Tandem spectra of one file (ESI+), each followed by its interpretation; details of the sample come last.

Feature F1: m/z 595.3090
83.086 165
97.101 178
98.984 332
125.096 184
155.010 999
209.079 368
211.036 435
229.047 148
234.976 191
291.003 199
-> By mass alone: 125.096 C8H13O+, 97.101 C7H13+, 83.086 C6H11+. Eluted at 5.4 min.

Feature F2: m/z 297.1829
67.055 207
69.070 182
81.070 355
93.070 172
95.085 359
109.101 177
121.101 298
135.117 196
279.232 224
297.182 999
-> Ion formula probably C18H26NaO2+. This ion alone may not settle the call. Eluted at 5.4 min.

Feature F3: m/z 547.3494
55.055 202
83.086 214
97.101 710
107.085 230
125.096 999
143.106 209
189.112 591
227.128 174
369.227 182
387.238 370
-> Likely formula C28H50O10 ([M+H]+, ion C28H51O10+). Eluted at 5.4 min.

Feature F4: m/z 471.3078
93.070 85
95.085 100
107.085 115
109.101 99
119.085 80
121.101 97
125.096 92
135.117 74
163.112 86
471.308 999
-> Ion formula probably C27H44NaO5+. Likely class: Steroids and steroid derivatives. This ion alone may not settle the call. Eluted at 5.4 min.

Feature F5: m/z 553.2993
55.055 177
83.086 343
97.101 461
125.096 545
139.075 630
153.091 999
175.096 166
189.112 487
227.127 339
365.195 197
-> Ion formula probably C29H45O10+. This ion alone may not settle the call. Eluted at 5.4 min.

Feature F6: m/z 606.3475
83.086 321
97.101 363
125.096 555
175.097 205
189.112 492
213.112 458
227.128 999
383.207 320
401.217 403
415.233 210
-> Ion formula probably C29H52NO12+. Eluted at 5.4 min.

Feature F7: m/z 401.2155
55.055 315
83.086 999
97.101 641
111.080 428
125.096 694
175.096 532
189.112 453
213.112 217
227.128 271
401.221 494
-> Ion formula probably C20H33O8+. Eluted at 5.4 min.

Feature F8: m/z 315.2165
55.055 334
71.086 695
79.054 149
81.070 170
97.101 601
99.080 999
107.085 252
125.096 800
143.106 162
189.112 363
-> Ion formula probably C17H31O5+. Eluted at 5.4 min.

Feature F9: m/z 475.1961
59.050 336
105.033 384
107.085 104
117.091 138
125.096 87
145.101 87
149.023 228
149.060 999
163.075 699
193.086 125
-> Ion formula probably C25H31O9+. Eluted at 5.5 min.

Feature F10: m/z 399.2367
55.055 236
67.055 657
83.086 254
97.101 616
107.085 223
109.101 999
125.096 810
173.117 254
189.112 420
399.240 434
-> Ion formula C21H35O7+; adduct and structure open. This scan alone may not settle the call. Eluted at 5.5 min.

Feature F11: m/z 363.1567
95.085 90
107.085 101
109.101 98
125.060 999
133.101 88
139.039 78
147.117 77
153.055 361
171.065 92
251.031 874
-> Likely formula C16H27O7P ([M+H]+, ion C16H28O7P+). This scan alone may not settle the call. Eluted at 5.5 min.

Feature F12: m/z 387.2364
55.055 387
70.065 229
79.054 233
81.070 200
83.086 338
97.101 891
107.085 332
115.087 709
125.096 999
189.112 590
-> By mass alone: 125.096 C8H13O+, 115.087 C5H11N2O+, 97.101 C7H13+, 83.086 C6H11+, 55.055 C4H7+. Eluted at 5.5 min.

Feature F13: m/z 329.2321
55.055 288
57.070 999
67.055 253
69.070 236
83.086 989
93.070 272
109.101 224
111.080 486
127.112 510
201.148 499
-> Ion formula probably C18H33O5+. Eluted at 5.5 min.

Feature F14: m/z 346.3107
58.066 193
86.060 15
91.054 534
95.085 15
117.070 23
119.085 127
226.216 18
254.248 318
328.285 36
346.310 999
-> Tentatively CC(=O)CCCCCCCCCCCC[N+](C)(C)Cc1ccccc1 or a related isomer (C23H40NO, [M]+). Likely class: Benzene and substituted derivatives. Eluted at 5.6 min.
Chance of each structure for C23H40NO [M]+: CC(=O)CCCCCCCCCCCC[N+](C)(C)Cc1ccccc1, p=0.60 | not listed, p=0.40

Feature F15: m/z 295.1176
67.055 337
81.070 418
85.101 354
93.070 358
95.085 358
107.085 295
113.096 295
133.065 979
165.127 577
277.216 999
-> Losses from the precursor: C6H10O5 to 133.065. Ion formula C15H19O6+; adduct and structure open. Eluted at 5.6 min.

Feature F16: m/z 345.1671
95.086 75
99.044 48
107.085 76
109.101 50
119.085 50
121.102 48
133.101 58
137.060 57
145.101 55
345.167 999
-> Ion formula probably C18H26NaO5+. Eluted at 5.6 min.

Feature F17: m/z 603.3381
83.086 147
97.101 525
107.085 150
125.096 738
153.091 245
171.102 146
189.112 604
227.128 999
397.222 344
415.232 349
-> Ion formula probably C30H51O12+. Eluted at 5.6 min.

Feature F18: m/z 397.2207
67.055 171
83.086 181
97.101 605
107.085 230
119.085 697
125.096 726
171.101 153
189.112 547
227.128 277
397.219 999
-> By mass alone: 125.096 C8H13O+, 119.085 C9H11+, 107.085 C8H11+, 97.101 C7H13+, 83.086 C6H11+. Formula candidates: C21H33O7+ (score 0.36, explains 97%). Eluted at 5.6 min.

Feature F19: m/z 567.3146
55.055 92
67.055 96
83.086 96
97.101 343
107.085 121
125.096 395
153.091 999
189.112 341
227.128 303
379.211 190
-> Ion formula probably C30H47O10+. This ion alone may not settle the call. Eluted at 5.6 min.

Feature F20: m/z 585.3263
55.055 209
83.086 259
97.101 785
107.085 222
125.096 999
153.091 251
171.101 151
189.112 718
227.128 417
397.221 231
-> Ion formula probably C30H49O11+. Eluted at 5.6 min.

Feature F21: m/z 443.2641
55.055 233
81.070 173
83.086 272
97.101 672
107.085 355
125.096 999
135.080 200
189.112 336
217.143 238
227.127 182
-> Ion formula probably C23H39O8+. Eluted at 5.6 min.

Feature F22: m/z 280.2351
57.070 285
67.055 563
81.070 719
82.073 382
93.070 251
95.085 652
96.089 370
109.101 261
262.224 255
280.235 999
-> Losses from the precursor: H2O to 262.224. Ion formula C18H31O2+; adduct and structure open. Likely class: Fatty Acyls. What was isolated is the M+1 isotope of that ion. Eluted at 5.6 min.

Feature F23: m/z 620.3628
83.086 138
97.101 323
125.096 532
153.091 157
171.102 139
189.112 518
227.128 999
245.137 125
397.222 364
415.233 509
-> Ion formula probably C30H54NO12+. Eluted at 5.6 min.

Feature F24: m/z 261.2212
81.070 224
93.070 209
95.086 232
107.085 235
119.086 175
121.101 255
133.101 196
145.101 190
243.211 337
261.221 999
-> Losses from the precursor: H2O to 243.211. Tentatively the lipid FA 18:3 (C18H30O2, [M+H-H2O]+). Eluted at 5.7 min.

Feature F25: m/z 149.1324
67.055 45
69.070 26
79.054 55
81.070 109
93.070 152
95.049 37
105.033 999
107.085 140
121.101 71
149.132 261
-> Losses from the precursor: C3H6 to 107.085, C4H8 to 93.070, C5H8 to 81.070. Ion formula C11H17+; adduct and structure open. Eluted at 5.7 min.

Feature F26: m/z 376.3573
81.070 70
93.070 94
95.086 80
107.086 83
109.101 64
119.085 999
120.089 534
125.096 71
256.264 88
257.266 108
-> Ion formula probably C25H46NO+. Eluted at 5.7 min.

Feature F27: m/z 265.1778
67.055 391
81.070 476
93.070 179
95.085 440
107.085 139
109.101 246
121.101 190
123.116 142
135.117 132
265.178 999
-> By mass alone: 123.116 C9H15+, 109.101 C8H13+, 95.085 C7H11+, 81.070 C6H9+, 67.055 C5H7+. Formula candidates: C14H26NaO3+ (score 0.08, explains 92%). Eluted at 5.7 min.

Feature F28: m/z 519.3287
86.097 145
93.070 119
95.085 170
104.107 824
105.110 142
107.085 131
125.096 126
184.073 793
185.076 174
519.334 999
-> By mass alone: 125.096 C8H13O+, 107.085 C8H11+, 104.107 C5H14NO+, 95.085 C7H11+, 86.097 C5H12N+. Eluted at 5.7 min.

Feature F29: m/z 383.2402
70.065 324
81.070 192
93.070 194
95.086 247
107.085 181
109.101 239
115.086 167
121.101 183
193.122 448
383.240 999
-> By mass alone: 109.101 C8H13+, 95.086 C7H11+, 93.070 C7H9+, 81.070 C6H9+, 70.065 C4H8N+. Formula candidates: C17H31N6O4+ (score 0.19, explains 92%). Eluted at 5.8 min.

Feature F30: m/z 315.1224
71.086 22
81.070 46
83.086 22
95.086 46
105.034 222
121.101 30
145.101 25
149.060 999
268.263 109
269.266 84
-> [M+H]+ of C18H18O5, probably Diethylene glycol dibenzoate, O=C(OCCOCCOC(=O)c1ccccc1)c1ccccc1. Eluted at 5.8 min.
Chance of each structure for C18H18O5 [M+H]+: Diethylene glycol dibenzoate, O=C(OCCOCCOC(=O)c1ccccc1)c1ccccc1, p=0.79 | not listed, p=0.21

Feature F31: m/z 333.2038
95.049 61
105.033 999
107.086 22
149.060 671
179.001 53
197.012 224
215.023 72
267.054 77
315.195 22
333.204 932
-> Ion formula probably C18H30NaO4+. This ion alone may not settle the call. Eluted at 5.8 min.

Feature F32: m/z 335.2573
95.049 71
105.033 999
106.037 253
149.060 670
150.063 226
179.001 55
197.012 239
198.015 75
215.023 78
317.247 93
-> By mass alone: 95.049 C6H7O+. Formula candidates: C21H35O3+ (score 0.82, explains 53%). Eluted at 5.8 min.

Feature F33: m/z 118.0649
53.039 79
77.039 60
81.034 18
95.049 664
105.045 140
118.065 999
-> Ion formula probably C8H8N+. Eluted at 5.8 min.

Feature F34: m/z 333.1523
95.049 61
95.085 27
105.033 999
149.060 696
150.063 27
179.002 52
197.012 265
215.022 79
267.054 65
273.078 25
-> Ion formula probably C18H22NO5+. What was isolated is the M+1 isotope of that ion. Eluted at 5.8 min.

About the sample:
Source given for the study: environmental samples
MS platform: Q Exactive
Sample: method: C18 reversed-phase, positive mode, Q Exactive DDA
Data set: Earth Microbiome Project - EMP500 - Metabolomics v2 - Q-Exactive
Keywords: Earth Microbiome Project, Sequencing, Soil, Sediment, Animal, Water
